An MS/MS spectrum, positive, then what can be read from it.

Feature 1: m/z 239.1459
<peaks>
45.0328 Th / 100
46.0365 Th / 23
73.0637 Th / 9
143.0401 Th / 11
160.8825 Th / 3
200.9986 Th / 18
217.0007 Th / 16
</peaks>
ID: [M+H]+ of C10H22O6; best candidate, uncertain: pentaethylene glycol, OCCOCCOCCOCCOCCO. Class: Organooxygen compounds. A better scan would help confirm this. It comes off at 27.8 min. CE 20.
Peak assignments: 73.0637: C4H9O+; 45.0328: C2H5O+
Possible structures for C10H22O6 [M+H]+ (probability): pentaethylene glycol, OCCOCCOCCOCCOCCO (0.59); not listed (0.41)

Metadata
Species: Homo sapiens
MS platform: Bruker TIMS tof MS
Material: urine
Extract: FASP filtrate
Sample: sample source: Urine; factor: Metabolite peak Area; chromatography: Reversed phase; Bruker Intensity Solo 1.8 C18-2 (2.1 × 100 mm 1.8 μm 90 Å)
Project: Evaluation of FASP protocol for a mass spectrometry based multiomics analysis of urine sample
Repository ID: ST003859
